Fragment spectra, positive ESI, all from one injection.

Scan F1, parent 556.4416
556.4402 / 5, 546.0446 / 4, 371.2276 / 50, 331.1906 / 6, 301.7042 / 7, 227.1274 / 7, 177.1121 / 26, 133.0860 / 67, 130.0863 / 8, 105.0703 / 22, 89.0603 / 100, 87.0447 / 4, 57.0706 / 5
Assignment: [M+NH4]+ of C28H58O9; probably Octaethylene glycol monododecyl ether, CCCCCCCCCCCCOCCOCCOCCOCCOCCOCCOCCOCCO or a near isomer. Likely class: Organooxygen compounds. RT 10.7 min.
Assigned peaks: m/z 57.0706 C4H9+; m/z 87.0447 C4H7O2+; m/z 89.0603 C4H9O2+; m/z 105.0703 C8H9+; m/z 133.0860 C6H13O3+; m/z 177.1121 C8H17O4+; m/z 227.1274 C12H19O4+; m/z 371.2276 C16H35O9+; m/z 556.4402 C28H62NO9+ precursor
Chance of each structure for C28H58O9 [M+NH4]+: Octaethylene glycol monododecyl ether, CCCCCCCCCCCCOCCOCCOCCOCCOCCOCCOCCOCCO (0.72); none of these (0.28)

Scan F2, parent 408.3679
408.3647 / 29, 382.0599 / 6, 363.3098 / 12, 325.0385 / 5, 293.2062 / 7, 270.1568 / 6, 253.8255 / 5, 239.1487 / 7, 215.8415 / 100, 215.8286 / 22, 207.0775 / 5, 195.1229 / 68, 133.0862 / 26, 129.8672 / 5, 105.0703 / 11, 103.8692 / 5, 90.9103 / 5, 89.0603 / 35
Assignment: The ion is C22H50NO5+. Likely class: Organooxygen compounds. This scan alone may not settle the call. RT 10.7 min.
Assigned peaks: m/z 105.0703 C8H9+; m/z 195.1229 C8H19O5+; m/z 408.3647 C22H50NO5+ precursor

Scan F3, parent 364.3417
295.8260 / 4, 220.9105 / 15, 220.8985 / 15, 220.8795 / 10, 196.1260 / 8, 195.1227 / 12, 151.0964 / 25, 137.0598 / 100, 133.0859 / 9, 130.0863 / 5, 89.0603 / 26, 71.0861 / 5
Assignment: The ion is C20H46NO4+. This scan alone may not settle the call. RT 10.7 min.

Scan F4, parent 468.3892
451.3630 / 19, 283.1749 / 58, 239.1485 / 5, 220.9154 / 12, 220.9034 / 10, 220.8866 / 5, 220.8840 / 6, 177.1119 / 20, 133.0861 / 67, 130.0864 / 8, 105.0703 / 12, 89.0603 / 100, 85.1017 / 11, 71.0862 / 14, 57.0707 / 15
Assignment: Ion C24H54NO7+, likely [M+NH4]+ of C24H50O7; structure open. Likely class: Organooxygen compounds. RT 10.8 min.
Assigned peaks: m/z 57.0707 C4H9+; m/z 71.0862 C5H11+; m/z 85.1017 C6H13+; m/z 105.0703 C8H9+; m/z 283.1749 C12H27O7+; m/z 451.3630 C24H51O7+
Chance of each structure for C24H50O7 [M+NH4]+: Hexaethylene glycol monododecyl ether, CCCCCCCCCCCCOCCOCCOCCOCCOCCOCCO (0.38); CCCCCCCCCCC(C)OCCOCCOCCOCCOCCOCCO (in silico) (0.05); none of these (0.57)

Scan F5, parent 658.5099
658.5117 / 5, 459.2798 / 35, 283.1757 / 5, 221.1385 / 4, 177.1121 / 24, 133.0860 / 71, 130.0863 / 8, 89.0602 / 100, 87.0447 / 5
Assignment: Ion C33H72NO11+, likely [M+NH4]+ of C33H68O11; structure open. RT 11.0 min.
Assigned peaks: m/z 87.0447 C4H7O2+; m/z 89.0602 C4H9O2+; m/z 133.0860 C6H13O3+; m/z 177.1121 C8H17O4+; m/z 221.1385 C10H21O5+; m/z 283.1757 C12H27O7+; m/z 459.2798 C20H43O11+; m/z 658.5117 C33H72NO11+ precursor
Chance of each structure for C33H68O11 [M+NH4]+: C13-Alcohol-10-ethoxylate, CCCCCCCCCCCCCOCCOCCOCCOCCOCCOCCOCCOCCOCCOCCO (0.23); CCCCCCCCCCCC(C)OCCOCCOCCOCCOCCOCCOCCOCCOCCOCCO (0.20); CC(C)CCCCCCCCCCOCCOCCOCCOCCOCCOCCOCCOCCOCCOCCO (0.05); none of these (0.52)

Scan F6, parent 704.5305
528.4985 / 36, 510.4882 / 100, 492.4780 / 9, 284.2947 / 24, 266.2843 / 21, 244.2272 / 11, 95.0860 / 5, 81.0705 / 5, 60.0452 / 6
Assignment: Tentatively Alpha-Galactouronosylceramide II, CCCCCCCCCCCCCCCC(O)C(COC1OC(C(=O)O)C(O)C(O)C1O)NC(=O)C(O)CCCCCCCCCCCC or a related isomer (C38H73NO10, [M+H]+). Likely class: Sphingolipids. RT 11.0 min.
Assigned peaks: m/z 60.0452 C2H6NO+; m/z 81.0705 C6H9+; m/z 95.0860 C7H11+; m/z 244.2272 C14H30NO2+; m/z 266.2843 C18H36N+; m/z 284.2947 C18H38NO+; m/z 492.4780 C32H62NO2+; m/z 510.4882 C32H64NO3+; m/z 528.4985 C32H66NO4+
Chance of each structure for C38H73NO10 [M+H]+: Alpha-Galactouronosylceramide II, CCCCCCCCCCCCCCCC(O)C(COC1OC(C(=O)O)C(O)C(O)C1O)NC(=O)C(O)CCCCCCCCCCCC (0.70); none of these (0.30)

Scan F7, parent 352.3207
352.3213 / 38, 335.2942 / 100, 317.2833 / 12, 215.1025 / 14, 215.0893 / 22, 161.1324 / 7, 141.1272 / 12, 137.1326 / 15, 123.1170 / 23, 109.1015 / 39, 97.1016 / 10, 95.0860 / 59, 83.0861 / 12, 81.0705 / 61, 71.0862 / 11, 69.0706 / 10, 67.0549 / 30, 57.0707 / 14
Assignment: The ion is C22H42NO2+. Likely class: Fatty Acyls. RT 11.0 min.
Assigned peaks: m/z 57.0707 C4H9+; m/z 67.0549 C5H7+; m/z 69.0706 C5H9+; m/z 71.0862 C5H11+; m/z 81.0705 C6H9+; m/z 83.0861 C6H11+; m/z 95.0860 C7H11+; m/z 97.1016 C7H13+; m/z 109.1015 C8H13+; m/z 123.1170 C9H15+; m/z 137.1326 C10H17+; m/z 141.1272 C9H17O+; m/z 161.1324 C12H17+; m/z 352.3213 C22H42NO2+ precursor

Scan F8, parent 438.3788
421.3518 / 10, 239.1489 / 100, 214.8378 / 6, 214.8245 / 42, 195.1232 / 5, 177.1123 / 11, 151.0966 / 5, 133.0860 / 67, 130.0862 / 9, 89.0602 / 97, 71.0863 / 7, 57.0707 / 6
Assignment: Ion C23H52NO6+, likely [M+NH4]+ of C23H48O6; structure open. Likely class: Organooxygen compounds. RT 11.2 min.
Assigned peaks: m/z 57.0707 C4H9+; m/z 71.0863 C5H11+; m/z 151.0966 C6H15O4+; m/z 195.1232 C8H19O5+; m/z 239.1489 C10H23O6+
Chance of each structure for C23H48O6 [M+NH4]+: 2-[2-[2-[2-(2-tridecoxyethoxy)ethoxy]ethoxy]ethoxy]ethanol, CCCCCCCCCCCCCOCCOCCOCCOCCOCCO (0.20); CCCCCCCCCCCC(C)OCCOCCOCCOCCOCCO (in silico) (0.11); none of these (0.69)

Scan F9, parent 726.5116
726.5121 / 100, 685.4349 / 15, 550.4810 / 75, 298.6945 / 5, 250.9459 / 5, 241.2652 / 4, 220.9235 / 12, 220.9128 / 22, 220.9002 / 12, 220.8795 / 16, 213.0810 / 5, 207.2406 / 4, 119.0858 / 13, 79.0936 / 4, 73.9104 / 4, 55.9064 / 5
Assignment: Tentatively Alpha-Galactouronosylceramide II, CCCCCCCCCCCCCCCC(O)C(COC1OC(C(=O)O)C(O)C(O)C1O)NC(=O)C(O)CCCCCCCCCCCC or a related isomer (C38H73NO10, [M+Na]+). Likely class: Sphingolipids. Another ion of the same compound would help confirm this. RT 11.2 min.
Assigned peaks: m/z 119.0858 C9H11+; m/z 550.4810 C32H65NNaO4+; m/z 726.5121 C38H73NNaO10+ precursor

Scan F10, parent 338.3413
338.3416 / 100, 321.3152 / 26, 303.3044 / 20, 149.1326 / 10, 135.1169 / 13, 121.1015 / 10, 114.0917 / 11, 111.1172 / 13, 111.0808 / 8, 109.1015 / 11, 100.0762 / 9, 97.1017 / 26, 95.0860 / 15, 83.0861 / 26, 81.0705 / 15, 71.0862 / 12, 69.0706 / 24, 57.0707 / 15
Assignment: A weak lead: FA 22:1 amide, C22H43NO, [M+H]+. RT 11.3 min.
Assigned peaks: m/z 57.0707 C4H9+; m/z 69.0706 C5H9+; m/z 71.0862 C5H11+; m/z 81.0705 C6H9+; m/z 83.0861 C6H11+; m/z 95.0860 C7H11+; m/z 97.1017 C7H13+; m/z 100.0762 C5H10NO+; m/z 109.1015 C8H13+; m/z 111.0808 C7H11O+; m/z 111.1172 C8H15+; m/z 114.0917 C6H12NO+; m/z 121.1015 C9H13+; m/z 135.1169 C10H15+; m/z 149.1326 C11H17+; m/z 321.3152 C22H41O+; m/z 338.3416 C22H44NO+ precursor

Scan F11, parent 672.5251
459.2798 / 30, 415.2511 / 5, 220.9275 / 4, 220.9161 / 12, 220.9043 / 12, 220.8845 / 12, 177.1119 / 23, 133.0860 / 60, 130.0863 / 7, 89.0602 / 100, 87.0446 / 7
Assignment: Ion C34H74NO11+, likely [M+NH4]+ of C34H70O11; structure open. Likely class: Organooxygen compounds. RT 11.3 min.
Assigned peaks: m/z 87.0446 C4H7O2+; m/z 89.0602 C4H9O2+; m/z 133.0860 C6H13O3+; m/z 177.1119 C8H17O4+; m/z 459.2798 C20H43O11+
Chance of each structure for C34H70O11 [M+NH4]+: CCCCCCCCCCCCCCOCCOCCOCCOCCOCCOCCOCCOCCOCCOCCO (0.28); CCCCCCCCCCCCC(C)OCCOCCOCCOCCOCCOCCOCCOCCOCCOCCO (in silico) (0.05); none of these (0.67)

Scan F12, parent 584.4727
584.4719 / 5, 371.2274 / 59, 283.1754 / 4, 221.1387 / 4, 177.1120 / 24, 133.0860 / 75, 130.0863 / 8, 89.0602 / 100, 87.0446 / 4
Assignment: Tentatively CCCCCCCCCCCCCCOCCOCCOCCOCCOCCOCCOCCOCCO or a related isomer (C30H62O9, [M+NH4]+). RT 11.3 min.
Assigned peaks: m/z 87.0446 C4H7O2+; m/z 89.0602 C4H9O2+; m/z 133.0860 C6H13O3+; m/z 177.1120 C8H17O4+; m/z 221.1387 C10H21O5+; m/z 283.1754 C12H27O7+; m/z 371.2274 C16H35O9+; m/z 584.4719 C30H66NO9+ precursor
Chance of each structure for C30H62O9 [M+NH4]+: CCCCCCCCCCCCCCOCCOCCOCCOCCOCCOCCOCCOCCO (0.59); none of these (0.41)

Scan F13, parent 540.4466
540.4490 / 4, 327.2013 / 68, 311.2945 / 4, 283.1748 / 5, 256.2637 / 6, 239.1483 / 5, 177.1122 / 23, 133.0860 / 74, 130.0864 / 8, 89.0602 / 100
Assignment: Tentatively CCCCCCCCCCCCCCOCCOCCOCCOCCOCCOCCOCCO or a related isomer (C28H58O8, [M+NH4]+). RT 11.3 min.
Assigned peaks: m/z 256.2637 C16H34NO+; m/z 327.2013 C14H31O8+; m/z 540.4490 C28H62NO8+ precursor
Chance of each structure for C28H58O8 [M+NH4]+: CCCCCCCCCCCCCCOCCOCCOCCOCCOCCOCCOCCO (0.60); none of these (0.40)

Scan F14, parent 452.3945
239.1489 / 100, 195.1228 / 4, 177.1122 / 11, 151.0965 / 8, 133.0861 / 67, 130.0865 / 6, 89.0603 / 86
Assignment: [M+NH4]+ of C24H50O6; probably CCCCCCCCCCCCCCOCCOCCOCCOCCOCCO or a near isomer. Likely class: Organooxygen compounds. RT 11.4 min.
Assigned peaks: m/z 151.0965 C6H15O4+; m/z 195.1228 C8H19O5+; m/z 239.1489 C10H23O6+
Chance of each structure for C24H50O6 [M+NH4]+: CCCCCCCCCCCCCCOCCOCCOCCOCCOCCO (0.75); none of these (0.25)

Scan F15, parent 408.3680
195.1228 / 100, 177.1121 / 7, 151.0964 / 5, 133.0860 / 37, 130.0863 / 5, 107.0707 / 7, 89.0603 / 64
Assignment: Tentatively 2-[2-[2-(2-tetradecoxyethoxy)ethoxy]ethoxy]ethanol, CCCCCCCCCCCCCCOCCOCCOCCOCCO or a related isomer (C22H46O5, [M+NH4]+). Likely class: Organooxygen compounds. RT 11.4 min.
Assigned peaks: m/z 107.0707 C4H11O3+; m/z 151.0964 C6H15O4+; m/z 195.1228 C8H19O5+
Chance of each structure for C22H46O5 [M+NH4]+: 2-[2-[2-(2-tetradecoxyethoxy)ethoxy]ethoxy]ethanol, CCCCCCCCCCCCCCOCCOCCOCCOCCO (0.63); none of these (0.37)

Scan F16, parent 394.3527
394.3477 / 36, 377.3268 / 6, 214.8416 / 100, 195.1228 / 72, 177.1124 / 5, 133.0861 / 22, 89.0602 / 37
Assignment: Ion C21H48NO5+, likely [M+NH4]+ of C21H44O5; structure open. Likely class: Organooxygen compounds. This scan alone may not settle the call. RT 11.4 min.
Assigned peaks: m/z 195.1228 C8H19O5+; m/z 377.3268 C21H45O5+
Chance of each structure for C21H44O5 [M+NH4]+: 2-[2-[2-(2-tridecoxyethoxy)ethoxy]ethoxy]ethanol, CCCCCCCCCCCCCOCCOCCOCCOCCO (0.12); 2-[2-[2-(2-tridecan-7-yloxyethoxy)ethoxy]ethoxy]ethanol, CCCCCCC(CCCCCC)OCCOCCOCCOCCO (0.06); CCCCCCCCCCCC(C)OCCOCCOCCOCCO (in silico) (0.04); none of these (0.78)

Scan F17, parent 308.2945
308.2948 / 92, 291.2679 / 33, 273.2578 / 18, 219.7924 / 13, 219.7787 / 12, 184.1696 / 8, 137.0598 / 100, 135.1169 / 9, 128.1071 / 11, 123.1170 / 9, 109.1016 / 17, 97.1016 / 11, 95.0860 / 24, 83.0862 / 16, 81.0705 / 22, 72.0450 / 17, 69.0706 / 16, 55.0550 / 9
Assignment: Ion formula probably C20H38NO+. RT 11.5 min.

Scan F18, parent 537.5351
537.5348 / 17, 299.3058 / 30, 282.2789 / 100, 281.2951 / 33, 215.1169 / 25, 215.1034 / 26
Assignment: Tentatively N-[2-(hexadecanoylamino)ethyl]hexadecanamide, CCCCCCCCCCCCCCCC(=O)NCCNC(=O)CCCCCCCCCCCCCCC or a related isomer (C34H68N2O2, [M+H]+). Likely class: Fatty Acyls. This scan alone may not settle the call. RT 11.6 min.
Assigned peaks: m/z 281.2951 C18H37N2+; m/z 282.2789 C18H36NO+; m/z 299.3058 C18H39N2O+; m/z 537.5348 C34H69N2O2+ precursor
Chance of each structure for C34H68N2O2 [M+H]+: N-[2-(hexadecanoylamino)ethyl]hexadecanamide, CCCCCCCCCCCCCCCC(=O)NCCNC(=O)CCCCCCCCCCCCCCC (0.68); 2-hexyl-N-[2-(2-hexyldecanoylamino)ethyl]decanamide, CCCCCCCCC(CCCCCC)C(=O)NCCNC(=O)C(CCCCCC)CCCCCCCC (0.04); none of these (0.28)

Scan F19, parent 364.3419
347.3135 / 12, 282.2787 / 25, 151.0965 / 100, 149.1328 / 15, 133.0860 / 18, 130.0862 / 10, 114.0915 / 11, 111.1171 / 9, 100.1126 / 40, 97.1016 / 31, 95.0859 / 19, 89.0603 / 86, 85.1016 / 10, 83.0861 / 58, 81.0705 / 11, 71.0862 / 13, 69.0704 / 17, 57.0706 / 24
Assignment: Ion formula probably C20H46NO4+. RT 11.6 min.
Assigned peaks: m/z 57.0706 C4H9+; m/z 69.0704 C5H9+; m/z 71.0862 C5H11+; m/z 81.0705 C6H9+; m/z 83.0861 C6H11+; m/z 85.1016 C6H13+; m/z 95.0859 C7H11+; m/z 97.1016 C7H13+; m/z 111.1171 C8H15+; m/z 149.1328 C11H17+; m/z 151.0965 C6H15O4+

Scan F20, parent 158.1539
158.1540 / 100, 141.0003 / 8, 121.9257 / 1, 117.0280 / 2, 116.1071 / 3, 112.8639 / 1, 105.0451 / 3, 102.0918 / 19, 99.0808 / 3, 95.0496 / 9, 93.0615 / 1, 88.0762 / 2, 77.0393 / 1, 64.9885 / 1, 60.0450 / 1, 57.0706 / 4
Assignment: Ion formula probably C9H20NO+. RT 11.6 min.
Assigned peaks: m/z 57.0706 C4H9+; m/z 60.0450 C2H6NO+; m/z 88.0762 C4H10NO+; m/z 99.0808 C6H11O+; m/z 102.0918 C5H12NO+; m/z 116.1071 C6H14NO+; m/z 158.1540 C9H20NO+ precursor

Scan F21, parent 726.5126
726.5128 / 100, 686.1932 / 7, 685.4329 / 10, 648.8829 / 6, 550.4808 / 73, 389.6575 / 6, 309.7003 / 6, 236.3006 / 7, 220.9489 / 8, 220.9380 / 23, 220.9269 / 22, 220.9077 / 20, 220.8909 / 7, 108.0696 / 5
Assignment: The ion is C38H73NNaO10+. Another ion of the same compound would help confirm this. RT 11.7 min.

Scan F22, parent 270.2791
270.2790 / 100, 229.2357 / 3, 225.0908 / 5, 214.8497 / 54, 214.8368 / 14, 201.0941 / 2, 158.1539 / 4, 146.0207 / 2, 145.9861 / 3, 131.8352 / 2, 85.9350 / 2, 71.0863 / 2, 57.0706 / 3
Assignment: The ion is C17H36NO+. This scan alone may not settle the call. RT 11.8 min.

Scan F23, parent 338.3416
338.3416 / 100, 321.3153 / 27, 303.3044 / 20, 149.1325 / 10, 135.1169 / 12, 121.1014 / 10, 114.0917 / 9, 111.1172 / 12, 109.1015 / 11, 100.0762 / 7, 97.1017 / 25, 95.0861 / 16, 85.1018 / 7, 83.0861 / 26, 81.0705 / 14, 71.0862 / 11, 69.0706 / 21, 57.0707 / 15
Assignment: Ion C22H44NO+, likely [M+H]+ of C22H43NO; structure open. Likely class: Fatty Acyls. RT 11.8 min.
Assigned peaks: m/z 57.0707 C4H9+; m/z 69.0706 C5H9+; m/z 71.0862 C5H11+; m/z 81.0705 C6H9+; m/z 83.0861 C6H11+; m/z 85.1018 C6H13+; m/z 95.0861 C7H11+; m/z 97.1017 C7H13+; m/z 100.0762 C5H10NO+; m/z 109.1015 C8H13+; m/z 111.1172 C8H15+; m/z 114.0917 C6H12NO+; m/z 121.1014 C9H13+; m/z 135.1169 C10H15+; m/z 149.1325 C11H17+; m/z 321.3153 C22H41O+; m/z 338.3416 C22H44NO+ precursor

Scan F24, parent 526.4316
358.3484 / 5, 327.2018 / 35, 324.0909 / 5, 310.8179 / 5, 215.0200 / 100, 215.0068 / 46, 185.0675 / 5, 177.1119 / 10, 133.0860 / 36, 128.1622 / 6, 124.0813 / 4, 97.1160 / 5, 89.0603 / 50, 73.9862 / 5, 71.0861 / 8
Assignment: The ion is C27H60NO8+. This scan alone may not settle the call. RT 11.8 min.

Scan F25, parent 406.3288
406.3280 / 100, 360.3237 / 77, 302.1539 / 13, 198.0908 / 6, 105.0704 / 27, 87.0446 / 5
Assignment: Tentatively 4-hydroxy-1-octadecylpyrrolidine-2-carboxylic acid, CCCCCCCCCCCCCCCCCCN1CC(O)CC1C(=O)O or a related isomer (C23H45NO3, [M+Na]+). RT 11.9 min.
Assigned peaks: m/z 87.0446 C4H7O2+; m/z 105.0704 C8H9+; m/z 360.3237 C22H43NNaO+; m/z 406.3280 C23H45NNaO3+ precursor
Chance of each structure for C23H45NO3 [M+Na]+: 4-hydroxy-1-octadecylpyrrolidine-2-carboxylic acid, CCCCCCCCCCCCCCCCCCN1CC(O)CC1C(=O)O (0.55); none of these (0.45)

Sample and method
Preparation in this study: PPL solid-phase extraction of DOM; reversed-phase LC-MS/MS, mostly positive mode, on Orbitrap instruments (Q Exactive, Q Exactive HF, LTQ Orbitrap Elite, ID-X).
Method: laboratory 8
Run type: pooled QC
Data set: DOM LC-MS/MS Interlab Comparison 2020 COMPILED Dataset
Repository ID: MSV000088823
